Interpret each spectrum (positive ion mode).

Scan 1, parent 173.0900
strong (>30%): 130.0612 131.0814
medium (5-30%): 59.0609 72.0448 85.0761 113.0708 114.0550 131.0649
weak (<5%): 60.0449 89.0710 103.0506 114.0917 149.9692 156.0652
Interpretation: Ion C7H13N2O3+, likely [M+H]+ of C7H12N2O3; structure open. Retention 7.5 min.

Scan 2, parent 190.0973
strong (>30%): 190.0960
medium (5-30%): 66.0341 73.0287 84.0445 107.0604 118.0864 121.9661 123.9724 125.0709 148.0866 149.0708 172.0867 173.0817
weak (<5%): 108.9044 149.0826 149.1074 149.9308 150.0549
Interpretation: Precursor loses H2O to 172.0867, C2H2O to 148.0866. Small ions: 172.0867 C10H10N3+, 148.0866 C8H10N3+, 107.0604 C6H7N2+, 84.0445 C4H6NO+, 66.0341 C4H4N+. Retention 7.5 min.

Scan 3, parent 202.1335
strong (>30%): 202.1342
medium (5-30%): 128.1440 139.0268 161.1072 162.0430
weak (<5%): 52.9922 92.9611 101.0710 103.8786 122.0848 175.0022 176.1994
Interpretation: Best ion formula, uncertain: C12H16N3+. This scan alone may not settle the call. Retention 7.5 min.

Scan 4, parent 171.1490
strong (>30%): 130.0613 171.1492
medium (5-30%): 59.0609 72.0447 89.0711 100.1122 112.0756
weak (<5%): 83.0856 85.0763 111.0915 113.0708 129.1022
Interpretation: Ion C9H19N2O+, likely [M+H]+ of C9H18N2O; structure open. Much of the strong signal is not assigned to this ion. Retention 7.7 min.

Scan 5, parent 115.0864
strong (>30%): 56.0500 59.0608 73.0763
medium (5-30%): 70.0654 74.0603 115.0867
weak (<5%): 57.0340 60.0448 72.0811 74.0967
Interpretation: Ion C5H11N2O+, likely [M+H]+ of C5H10N2O; structure open. Retention 7.5 min.
Fragment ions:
56.0500 = C3H6N+ loss of C2H5NO
59.0608 = C2H7N2+ loss of C3H4O
60.0448 = C2H6NO+ loss of C3H5N
70.0654 = C4H8N+ loss of CH3NO
73.0763 = C3H9N2+ loss of C2H2O
74.0603 = C3H8NO+ loss of C2H3N
115.0867 = C5H11N2O+ (precursor)
Structure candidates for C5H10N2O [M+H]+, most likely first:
N-(1-aminopropylidene)acetamide, CCC(N)=NC(C)=O: 0.05
N-ethanimidoyl-N-methylacetamide, CC(=N)N(C)C(C)=O: 0.05
something else: 0.90

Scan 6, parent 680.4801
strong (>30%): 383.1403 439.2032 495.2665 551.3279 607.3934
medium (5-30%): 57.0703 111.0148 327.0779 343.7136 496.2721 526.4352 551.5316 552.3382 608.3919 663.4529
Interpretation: Likely Tris(2,4-di-tert-butylphenyl)phosphate, CC(C)(C)c1ccc(OP(=O)(Oc2ccc(C(C)(C)C)cc2C(C)(C)C)Oc2ccc(C(C)(C)C)cc2C(C)(C)C)c(C(C)(C)C)c1 (C42H63O4P, [M+NH4]+). Likely class: Organic phosphoric acids and derivatives. Retention 7.5 min.
Fragment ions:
57.0703 = C4H9+ (*C(C)(C)C)
327.0779 = C18H16O4P+
383.1403 = C22H24O4P+
439.2032 = C26H32O4P+
495.2665 = C30H40O4P+
551.3279 = C34H48O4P+
607.3934 = C38H56O4P+ loss of C4H11N
663.4529 = C42H64O4P+ loss of NH3
Structure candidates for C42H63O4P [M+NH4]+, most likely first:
Tris(2,4-di-tert-butylphenyl)phosphate, CC(C)(C)c1ccc(OP(=O)(Oc2ccc(C(C)(C)C)cc2C(C)(C)C)Oc2ccc(C(C)(C)C)cc2C(C)(C)C)c(C(C)(C)C)c1: 0.85
something else: 0.15

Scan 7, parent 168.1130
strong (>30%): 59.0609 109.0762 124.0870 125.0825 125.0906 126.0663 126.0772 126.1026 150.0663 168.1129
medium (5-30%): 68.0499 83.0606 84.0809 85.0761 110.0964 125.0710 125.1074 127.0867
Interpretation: Best ion formula, uncertain: C8H14N3O+. Retention 7.6 min.
Fragment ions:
59.0609 = C2H7N2+
68.0499 = C4H6N+
83.0606 = C4H7N2+ loss of C4H7NO
84.0809 = C5H10N+ loss of C3H4N2O
85.0761 = C4H9N2+ loss of C4H5NO
109.0762 = C6H9N2+ loss of C2H5NO
110.0964 = C7H12N+ loss of CH2N2O
124.0870 = C6H10N3+ loss of C2H4O
125.0710 = C6H9N2O+ loss of C2H5N
125.1074 = C7H13N2+ loss of HNCO
126.0663 = C5H8N3O+ loss of C3H6
126.1026 = C6H12N3+ loss of C2H2O
127.0867 = C6H11N2O+ loss of C2H3N
168.1129 = C8H14N3O+ (precursor)

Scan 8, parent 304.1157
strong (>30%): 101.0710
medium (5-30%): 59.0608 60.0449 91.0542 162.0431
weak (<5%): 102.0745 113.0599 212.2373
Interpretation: Best ion formula, uncertain: C14H19NNaO5+. This spectrum alone may not be enough to confirm it. Much of the strong signal is not assigned to this ion. Retention 7.6 min.

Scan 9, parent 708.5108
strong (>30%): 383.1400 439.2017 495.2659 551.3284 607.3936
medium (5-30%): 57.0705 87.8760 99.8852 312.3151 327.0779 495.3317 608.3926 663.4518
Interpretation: Precursor loses C2H7N to 663.4518. Small ions: 57.0705 C4H9+. Retention 7.6 min.

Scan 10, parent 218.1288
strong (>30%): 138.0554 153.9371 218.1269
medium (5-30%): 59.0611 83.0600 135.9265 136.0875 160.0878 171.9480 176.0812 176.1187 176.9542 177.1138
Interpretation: Precursor loses C2H2O to 176.1187. Small ions: 83.0600 C4H7N2+, 59.0611 C2H7N2+. Retention 7.5 min.

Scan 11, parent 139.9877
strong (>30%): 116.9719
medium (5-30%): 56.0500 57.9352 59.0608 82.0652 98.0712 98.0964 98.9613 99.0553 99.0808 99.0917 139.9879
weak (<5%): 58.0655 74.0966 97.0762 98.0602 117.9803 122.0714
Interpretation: Reads as nickel adduct ion (NiC4H6N2+). Retention 7.6 min.

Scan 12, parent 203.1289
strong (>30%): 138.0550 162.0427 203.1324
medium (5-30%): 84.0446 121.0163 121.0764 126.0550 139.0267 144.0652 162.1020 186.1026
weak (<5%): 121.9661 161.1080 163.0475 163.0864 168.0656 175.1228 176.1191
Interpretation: Precursor loses NH3 to 186.1026. Small ions: 162.1020 C9H12N3+, 121.0764 C7H9N2+. Retention 7.5 min.

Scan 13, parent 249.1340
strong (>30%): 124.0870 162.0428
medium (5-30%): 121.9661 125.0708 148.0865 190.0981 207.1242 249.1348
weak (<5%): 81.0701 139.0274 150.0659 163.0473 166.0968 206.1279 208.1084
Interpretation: Best ion formula, uncertain: C12H17N4O2+. This ion alone may not settle the call. Retention 7.5 min.
Fragment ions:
124.0870 = C6H10N3+
125.0708 = C6H9N2O+
148.0865 = C8H10N3+
162.0428 = C8H6N2O2+•
190.0981 = C10H12N3O+ loss of C2H5NO
207.1242 = C10H15N4O+ loss of C2H2O
249.1348 = C12H17N4O2+ (precursor)

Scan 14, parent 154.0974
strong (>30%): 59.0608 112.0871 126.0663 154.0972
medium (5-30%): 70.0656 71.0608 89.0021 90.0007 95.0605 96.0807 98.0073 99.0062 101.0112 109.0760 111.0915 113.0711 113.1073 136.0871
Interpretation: Ion C7H12N3O+, likely [M+H]+ of C7H11N3O; structure open. Retention 7.6 min.
Fragment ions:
59.0608 = C2H7N2+ loss of C5H5NO
70.0656 = C4H8N+ loss of C3H4N2O
71.0608 = C3H7N2+ loss of C4H5NO
95.0605 = C5H7N2+ loss of C2H5NO
96.0807 = C6H10N+ loss of CH2N2O
109.0760 = C6H9N2+ loss of CH3NO
111.0915 = C6H11N2+ loss of HNCO
112.0871 = C5H10N3+ loss of C2H2O
113.0711 = C5H9N2O+ loss of C2H3N
126.0663 = C5H8N3O+ loss of C2H4
136.0871 = C7H10N3+ loss of H2O
154.0972 = C7H12N3O+ (precursor)
Structure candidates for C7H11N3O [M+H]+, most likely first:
N-Acetylhistamine, CC(=O)NCCc1c[nH]cn1: 0.34
something else: 0.66

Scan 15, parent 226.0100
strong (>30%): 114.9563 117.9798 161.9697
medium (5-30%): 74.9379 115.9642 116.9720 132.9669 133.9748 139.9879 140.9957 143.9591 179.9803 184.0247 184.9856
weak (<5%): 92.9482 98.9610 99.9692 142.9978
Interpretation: Likely inorganic or metal-containing ion. Retention 7.5 min.

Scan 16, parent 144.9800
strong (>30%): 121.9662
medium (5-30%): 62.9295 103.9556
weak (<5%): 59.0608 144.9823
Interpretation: Likely inorganic or metal-containing ion. This scan alone may not settle the call. Retention 7.6 min.

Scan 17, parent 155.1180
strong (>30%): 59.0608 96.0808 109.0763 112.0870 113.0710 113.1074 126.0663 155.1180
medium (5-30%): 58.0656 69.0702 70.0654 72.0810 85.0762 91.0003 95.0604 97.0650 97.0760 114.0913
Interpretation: Ion C8H15N2O+, likely [M+H]+ of C8H14N2O; structure open. Retention 7.6 min.
Fragment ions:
58.0656 = C3H8N+ loss of C5H7NO
59.0608 = C2H7N2+ loss of C6H8O
69.0702 = C5H9+ loss of C3H6N2O
70.0654 = C4H8N+ loss of C4H7NO
72.0810 = C4H10N+ loss of C4H5NO
85.0762 = C4H9N2+ loss of C4H6O
95.0604 = C5H7N2+ loss of C3H8O
96.0808 = C6H10N+ loss of C2H5NO
97.0650 = C6H9O+ loss of C2H6N2
97.0760 = C5H9N2+ loss of C3H6O
109.0763 = C6H9N2+ loss of C2H6O
113.0710 = C5H9N2O+ loss of C3H6
113.1074 = C6H13N2+ loss of C2H2O
114.0913 = C6H12NO+ loss of C2H3N
155.1180 = C8H15N2O+ (precursor)

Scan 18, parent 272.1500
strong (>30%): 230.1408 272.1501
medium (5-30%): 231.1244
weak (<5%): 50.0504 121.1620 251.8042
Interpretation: Best ion formula, uncertain: C14H18N5O+. Retention 7.5 min.
Fragment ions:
230.1408 = C12H16N5+ loss of C2H2O
231.1244 = C12H15N4O+ loss of C2H3N
272.1501 = C14H18N5O+ (precursor)

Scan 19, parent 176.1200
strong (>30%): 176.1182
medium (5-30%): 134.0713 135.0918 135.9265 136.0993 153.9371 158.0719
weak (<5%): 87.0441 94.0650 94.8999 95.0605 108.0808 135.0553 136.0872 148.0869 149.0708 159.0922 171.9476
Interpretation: Small ions: 159.0922 C10H11N2+, 148.0869 C8H10N3+, 135.0918 C8H11N2+, 134.0713 C7H8N3+, 108.0808 C7H10N+, 95.0605 C5H7N2+, 94.0650 C6H8N+. Retention 7.5 min.

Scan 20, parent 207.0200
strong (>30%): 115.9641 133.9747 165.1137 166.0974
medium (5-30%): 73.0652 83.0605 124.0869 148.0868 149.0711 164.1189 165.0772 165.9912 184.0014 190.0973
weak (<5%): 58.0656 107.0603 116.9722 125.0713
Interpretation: Not annotated. Retention 7.5 min.

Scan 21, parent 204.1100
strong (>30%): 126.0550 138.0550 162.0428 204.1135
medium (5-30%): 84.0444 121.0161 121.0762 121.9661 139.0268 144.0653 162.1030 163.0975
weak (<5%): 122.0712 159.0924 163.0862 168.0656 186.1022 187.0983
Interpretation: Small ions: 144.0653 C6H10NO3+, 121.0762 C7H9N2+, 84.0444 C4H6NO+. Retention 7.5 min.

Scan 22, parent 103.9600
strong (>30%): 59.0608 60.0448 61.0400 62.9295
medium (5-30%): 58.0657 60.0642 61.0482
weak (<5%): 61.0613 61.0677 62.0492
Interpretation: Not annotated. Retention 7.5 min.

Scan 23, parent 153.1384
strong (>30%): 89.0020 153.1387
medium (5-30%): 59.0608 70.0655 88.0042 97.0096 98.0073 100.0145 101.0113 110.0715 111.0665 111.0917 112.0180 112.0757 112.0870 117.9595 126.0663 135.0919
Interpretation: Best ion formula, uncertain: C9H17N2+. This scan alone may not settle the call. Retention 7.6 min.

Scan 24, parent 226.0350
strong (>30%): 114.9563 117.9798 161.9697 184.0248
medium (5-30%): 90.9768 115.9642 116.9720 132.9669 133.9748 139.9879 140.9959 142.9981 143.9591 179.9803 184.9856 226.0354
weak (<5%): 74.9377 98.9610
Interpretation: Likely inorganic or metal-containing ion. Retention 7.6 min.

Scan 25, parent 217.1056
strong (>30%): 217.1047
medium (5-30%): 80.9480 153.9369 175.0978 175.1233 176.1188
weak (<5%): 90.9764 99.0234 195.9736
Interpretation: Likely inorganic or metal-containing ion. This scan alone may not settle the call. Retention 7.6 min.

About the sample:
Source given for the study: environmental samples
Acquired on: Q Exactive
Preparation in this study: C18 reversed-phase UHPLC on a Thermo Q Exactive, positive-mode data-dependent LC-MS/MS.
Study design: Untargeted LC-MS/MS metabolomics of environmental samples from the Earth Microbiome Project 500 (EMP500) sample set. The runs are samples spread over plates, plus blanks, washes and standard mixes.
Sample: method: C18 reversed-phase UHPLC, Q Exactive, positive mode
Study: EMP 500 Metabolomics
